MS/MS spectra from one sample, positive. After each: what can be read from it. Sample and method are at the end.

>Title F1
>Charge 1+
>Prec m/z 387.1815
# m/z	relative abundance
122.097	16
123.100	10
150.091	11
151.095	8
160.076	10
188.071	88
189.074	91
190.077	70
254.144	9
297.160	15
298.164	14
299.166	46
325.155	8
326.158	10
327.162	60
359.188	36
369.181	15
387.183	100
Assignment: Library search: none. No confident formula. Losses from the precursor: CO to 359.188, C2H4O2 to 327.162. By mass alone: 122.097 C8H12N+. RT = 2.5 min

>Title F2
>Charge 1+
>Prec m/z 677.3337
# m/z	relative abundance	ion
144.081	8	C10H10N+
160.076	5	C10H10NO+
170.060	9	C11H8NO+
230.081	7
234.128	15	C17H16N+
236.143	12	C17H18N+
263.154	9	C18H19N2+
279.149	5	C18H19N2O+
294.149	20	C19H20NO2+
311.175	6
315.149	6	C21H19N2O+
321.159	4	C20H21N2O2+
322.167	14	C17H24NO5+
339.170	100	C20H23N2O3+
347.176	8	C22H23N2O2+
365.186	13	C22H25N2O3+
659.323	13	C40H43N4O5+ (loss of H2O)
677.333	52	C40H45N4O6+ (precursor)
Assignment: Ion formula probably C40H45N4O6+. RT = 2.1 min

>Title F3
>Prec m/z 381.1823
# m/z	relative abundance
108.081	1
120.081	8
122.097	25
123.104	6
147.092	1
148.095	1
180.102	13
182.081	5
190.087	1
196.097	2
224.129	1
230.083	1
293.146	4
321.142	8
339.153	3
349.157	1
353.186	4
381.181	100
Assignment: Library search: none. No confident formula. By mass alone: 122.097 C8H12N+, 120.081 C8H10N+. Possible markers: 120.081 (phenylalanine immonium). RT = 2.1 min

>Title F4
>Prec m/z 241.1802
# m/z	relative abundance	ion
57.071	50	C4H9+
81.071	18	C6H9+
84.960	49
85.066	21	C5H9O+
95.086	18	C7H11+
99.045	18	C5H7O2+
99.081	20	C6H11O+
123.081	36	C8H11O+
123.117	100	C9H15+
141.128	40	C9H17O+
147.117	19	C11H15+ (loss of C3H10O3)
162.974	12
165.127	30	C11H17O+ (loss of C3H8O2)
180.984	52
185.071	20
205.159	15	C14H21O+ (loss of 2 H2O)
213.066	17
223.169	40	C14H23O2+ (loss of H2O)
Assignment: Ion C14H25O3+, likely [M+H]+ of C14H24O3; structure open. RT = 2.3 min

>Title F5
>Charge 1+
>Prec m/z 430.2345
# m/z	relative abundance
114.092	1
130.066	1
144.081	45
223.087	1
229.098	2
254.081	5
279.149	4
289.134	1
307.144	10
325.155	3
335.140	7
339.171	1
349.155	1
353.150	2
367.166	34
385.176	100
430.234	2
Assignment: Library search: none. Ranked ion formulas (unconfirmed): C23H32N3O5+ (score 0.58, explains 90%). The first would be C23H31N3O5 as [M+H]+. If C23H32N3O5+: fragments: 385.176 C21H25N2O5+, 367.166 C21H23N2O4+, 335.140 C20H19N2O3+, 254.081 C15H12NO3+, 144.081 C10H10N+. Losses from the precursor: C2H7N to 385.176. RT = 2.4 min

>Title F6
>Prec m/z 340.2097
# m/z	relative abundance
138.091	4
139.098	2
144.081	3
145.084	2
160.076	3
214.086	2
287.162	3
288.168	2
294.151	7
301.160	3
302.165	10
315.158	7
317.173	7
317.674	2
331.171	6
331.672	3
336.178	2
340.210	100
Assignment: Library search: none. No confident formula. By mass alone: 144.081 C10H10N+, 139.098 C6H11N4+. RT = 2.2 min

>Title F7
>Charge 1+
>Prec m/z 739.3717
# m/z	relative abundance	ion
58.066	2	C3H8N+
84.081	1	C5H10N+
93.071	1
108.082	1
110.097	1
121.089	1
122.097	23	C8H12N+
124.112	3	C8H14N+
136.113	7	C9H14N+
150.092	12	C9H12NO+
323.178	1
355.202	1	C21H27N2O3+
604.312	1
661.341	4	C40H45N4O5+ (loss of C2H6O3)
689.337	1	C41H45N4O6+ (loss of CH6O2)
693.367	2	C41H49N4O6+ (loss of CH2O2)
721.357	10
739.370	100	C42H51N4O8+ (precursor)
Assignment: Ion C42H51N4O8+, likely [M+H]+ of C42H50N4O8; structure open. RT = 2.4 min

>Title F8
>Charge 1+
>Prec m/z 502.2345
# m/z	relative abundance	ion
99.045	4	C5H7O2+
130.065	15	C9H8N+
132.081	6	C9H10N+
152.071	4	C8H10NO2+
155.073	7
158.097	63	C11H12N+
160.076	31	C10H10NO+
184.112	52	C13H14N+
221.107	19	C15H13N2+
223.123	4	C15H15N2+
249.102	4	C16H13N2O+
265.134	9	C17H17N2O+
295.109	4	C17H15N2O3+
325.155	5	C19H21N2O3+
408.207	23	C27H26N3O+ (loss of C2H6O4)
449.255	4
484.223	72	C29H30N3O4+ (loss of H2O)
502.234	100	C29H32N3O5+ (precursor)
Assignment: Ion formula probably C29H32N3O5+. RT = 2.3 min

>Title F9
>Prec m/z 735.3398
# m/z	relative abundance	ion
106.065	1	C7H8N+
107.074	10	C7H9N+•
122.097	9	C8H12N+
134.097	10	C9H12N+
135.105	14	C9H13N+•
136.113	1	C9H14N+
167.094	2
207.223	1
208.132	1
528.213	2	C30H30N3O6+
540.207	1
675.313	1
687.318	19	C41H43N4O6+ (loss of CH4O2)
688.327	1
707.346	2	C41H47N4O7+ (loss of CO)
717.325	6
718.338	10	C42H46N4O7+•
735.338	100	C42H47N4O8+ (precursor)
Assignment: Ion formula probably C42H47N4O8+. RT = 2.7 min

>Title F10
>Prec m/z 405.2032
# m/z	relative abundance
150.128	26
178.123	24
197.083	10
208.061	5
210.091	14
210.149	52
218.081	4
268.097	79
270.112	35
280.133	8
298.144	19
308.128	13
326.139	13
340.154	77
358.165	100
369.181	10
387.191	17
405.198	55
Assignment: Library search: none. Ranked ion formulas (unconfirmed): C21H29N2O6+ (score 0.43, explains 90%). By mass alone: 150.128 C10H16N+. RT = 2.0 min

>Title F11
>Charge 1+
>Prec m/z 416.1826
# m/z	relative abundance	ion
99.045	6	C5H7O2+
148.040	83	C8H6NO2+
150.091	5	C9H12NO+
152.071	5	C8H10NO2+
166.087	7	C9H12NO2+
174.055	8	C10H8NO2+
178.087	31	C10H12NO2+
186.056	6	C11H8NO2+
211.133	6	C12H19O3+
225.079	16	C14H11NO2+•
252.103	18	C16H14NO2+
254.118	81	C16H16NO2+
270.113	7	C16H16NO3+
293.128	11	C18H17N2O2+
298.106	6
339.134	35	C19H19N2O4+ (loss of C2H7NO2)
367.129	100	C20H19N2O5+ (loss of CH7NO)
399.156	72	C21H23N2O6+ (loss of NH3)
Assignment: Ion formula probably C21H26N3O6+. RT = 2.3 min

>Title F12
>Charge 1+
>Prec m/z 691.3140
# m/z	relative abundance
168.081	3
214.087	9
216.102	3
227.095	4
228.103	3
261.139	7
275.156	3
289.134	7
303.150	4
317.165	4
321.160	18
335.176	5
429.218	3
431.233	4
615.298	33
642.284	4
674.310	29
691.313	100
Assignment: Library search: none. Ranked ion formulas (unconfirmed): C27H51N2O18+ (score 0.19, explains 96%). RT = 2.4 min

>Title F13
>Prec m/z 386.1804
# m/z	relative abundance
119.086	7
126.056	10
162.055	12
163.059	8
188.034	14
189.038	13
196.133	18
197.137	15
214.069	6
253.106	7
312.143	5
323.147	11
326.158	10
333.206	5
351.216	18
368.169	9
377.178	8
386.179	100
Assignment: Ion C21H25N2O5+, likely [M+H]+ of C21H24N2O5; structure open. What was isolated is the M+1 isotope of that ion. RT = 2.6 min

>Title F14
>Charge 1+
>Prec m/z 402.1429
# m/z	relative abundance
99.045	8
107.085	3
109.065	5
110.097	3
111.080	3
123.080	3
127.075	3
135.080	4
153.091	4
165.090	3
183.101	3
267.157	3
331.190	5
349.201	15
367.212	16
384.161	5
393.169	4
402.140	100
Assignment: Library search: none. No confident formula. By mass alone: 110.097 C7H12N+, 107.085 C8H11+, 99.045 C5H7O2+. RT = 2.1 min

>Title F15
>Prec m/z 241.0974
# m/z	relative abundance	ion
84.960	15
102.971	2
162.974	4
167.060	8	C11H7N2+ (loss of C3H6O2)
180.984	14
185.071	100	C11H9N2O+ (loss of C3H4O)
198.995	2
213.066	94	C12H9N2O2+ (loss of C2H4)
241.097	77	C14H13N2O2+ (precursor)
Assignment: Tentatively CCOC(=O)c1cc2c(cn1)[nH]c1ccccc12 (C14H12N2O2, [M+H]+). RT = 2.2 min.
Possible structures for C14H12N2O2 [M+H]+ (probability): CCOC(=O)c1cc2c(cn1)[nH]c1ccccc12 (0.63); 1-Ethoxycarbonyl-beta-carboline, CCOC(=O)c1nccc2c1[nH]c1ccccc12 (0.19); other (0.18)

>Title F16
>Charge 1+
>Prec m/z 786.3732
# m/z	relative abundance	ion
144.081	41	C10H10N+
169.076	1
171.092	1
173.108	1
223.087	1
229.096	2
254.081	4
279.150	3
289.133	1
307.144	9	C19H19N2O2+
317.128	1
325.154	4
335.139	6	C20H19N2O3+
349.156	1
353.150	2
367.166	33	C21H23N2O4+
385.176	100	C21H25N2O5+
401.172	2
Assignment: Ion C42H52N5O10+, likely [2M+NH4]+ of C21H24N2O5; structure open. Another ion of the same compound would help confirm this. RT = 2.4 min

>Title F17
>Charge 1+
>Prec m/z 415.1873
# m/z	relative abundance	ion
110.097	62	C7H12N+
124.040	6	C6H6NO2+
136.076	10	C8H10NO+
150.092	17	C9H12NO+
178.087	16	C10H12NO2+
192.103	9	C11H14NO2+
204.066	7	C11H10NO3+
206.082	28	C11H12NO3+
215.058	7	C12H9NO3+•
238.108	5	C12H16NO4+
247.084	15	C13H13NO4+•
341.150	5	C19H21N2O4+ (loss of C3H6O2)
356.173	39	C20H24N2O4+•
365.150	6	C21H21N2O4+ (loss of CH6O2)
383.161	8	C21H23N2O5+ (loss of CH4O)
397.178	12	C22H25N2O5+ (loss of H2O)
406.179	5
415.186	100	C22H27N2O6+ (precursor)
Assignment: Ion C22H27N2O6+, likely [M+H]+ of C22H26N2O6; structure open. RT = 2.5 min

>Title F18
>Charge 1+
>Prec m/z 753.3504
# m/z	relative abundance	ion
108.081	2	C7H10N+
110.097	1
122.097	11	C8H12N+
136.112	5	C9H14N+
150.127	1
208.134	3	C12H18NO2+
341.186	4	C20H25N2O3+
353.184	2
381.182	3	C22H25N2O4+
399.192	2	C22H27N2O5+
514.238	2
675.308	2
691.347	4
719.345	6
720.351	41
735.338	25	C42H47N4O8+ (loss of H2O)
736.345	12	C42H48N4O8+•
753.348	100	C42H49N4O9+ (precursor)
Assignment: Ion C42H49N4O9+, likely [M+H]+ of C42H48N4O9; structure open. RT = 2.7 min

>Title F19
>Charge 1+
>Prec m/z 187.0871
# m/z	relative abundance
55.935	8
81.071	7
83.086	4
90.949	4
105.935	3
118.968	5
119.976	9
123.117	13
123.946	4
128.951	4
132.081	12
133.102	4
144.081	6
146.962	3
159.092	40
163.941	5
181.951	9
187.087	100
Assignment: Ion C11H11N2O+, likely [M+H]+ of C11H10N2O; structure open. RT = 2.3 min

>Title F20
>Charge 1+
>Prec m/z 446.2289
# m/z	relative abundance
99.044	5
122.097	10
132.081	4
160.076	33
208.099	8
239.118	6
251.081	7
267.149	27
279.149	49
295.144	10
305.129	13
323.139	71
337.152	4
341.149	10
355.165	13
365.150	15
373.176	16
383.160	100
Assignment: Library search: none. Ranked ion formulas (unconfirmed): C23H32N3O6+ (score 0.42, explains 94%). Losses from the precursor: C3H9NO2 to 355.165. By mass alone: 122.097 C8H12N+. RT = 2.2 min

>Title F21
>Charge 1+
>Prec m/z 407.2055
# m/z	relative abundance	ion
99.045	2
111.042	2
123.042	2
123.081	1
135.081	1
167.068	4	C7H12NaO3+
176.066	1
225.109	1
233.115	6	C12H18NaO3+
251.126	72	C12H20NaO4+
265.141	6	C13H22NaO4+
291.157	2
293.136	12	C14H22NaO5+
309.168	1
383.378	1
383.419	2
389.192	5
407.205	100	C20H32NaO7+ (precursor)
Assignment: Ion formula probably C20H32NaO7+. RT = 2.4 min

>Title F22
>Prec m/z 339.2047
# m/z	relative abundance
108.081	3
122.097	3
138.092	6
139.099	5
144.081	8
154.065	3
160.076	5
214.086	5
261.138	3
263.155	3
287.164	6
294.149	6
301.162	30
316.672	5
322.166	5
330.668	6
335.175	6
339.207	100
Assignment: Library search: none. No confident formula. By mass alone: 144.081 C10H10N+, 122.097 C8H12N+, 108.081 C7H10N+. RT = 2.2 min

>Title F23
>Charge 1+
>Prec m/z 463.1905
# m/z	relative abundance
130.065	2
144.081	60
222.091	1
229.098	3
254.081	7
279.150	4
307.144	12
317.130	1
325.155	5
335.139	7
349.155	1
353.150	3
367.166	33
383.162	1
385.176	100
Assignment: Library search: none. Ranked ion formulas (unconfirmed): C23H31N2O6S+ (score 0.49, explains 98%). By mass alone: 144.081 C10H10N+. RT = 2.4 min

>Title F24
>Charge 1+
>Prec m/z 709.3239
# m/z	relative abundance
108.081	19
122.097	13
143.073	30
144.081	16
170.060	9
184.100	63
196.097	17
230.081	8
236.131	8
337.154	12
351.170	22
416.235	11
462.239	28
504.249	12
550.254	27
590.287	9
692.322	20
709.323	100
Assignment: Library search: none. Ranked ion formulas (unconfirmed): C40H45N4O8+ (score 0.13, explains 100%). By mass alone: 144.081 C10H10N+, 122.097 C8H12N+, 108.081 C7H10N+. RT = 2.6 min

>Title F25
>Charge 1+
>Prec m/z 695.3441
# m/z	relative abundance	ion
108.081	12	C7H10N+
122.097	14	C8H12N+
136.112	10	C9H14N+
138.091	10	C8H12NO+
143.073	13	C10H9N+•
144.081	10	C10H10N+
160.076	11	C10H10NO+
170.060	9	C11H8NO+
184.100	30	C12H12N2+•
237.138	37	C16H17N2+
251.154	7
351.170	13	C21H23N2O3+
448.259	47	C27H34N3O3+
536.275	70	C30H38N3O6+
576.309	22	C33H42N3O6+
677.334	20	C40H45N4O6+ (loss of H2O)
678.341	28	C40H46N4O6+•
695.344	100	C40H47N4O7+ (precursor)
Assignment: Ion C40H47N4O7+, likely [M+H]+ of C40H46N4O7; structure open. RT = 2.1 min

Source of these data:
Organism or sample type: Tabernaemontana bovina
Acquired on: Q Exactive
Method: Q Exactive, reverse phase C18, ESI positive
Material: leaves
Extract: ethyl acetate (100%)
Dataset: sdiv ecometabolomics toydataset
Keywords: ecometabolomics
Accession: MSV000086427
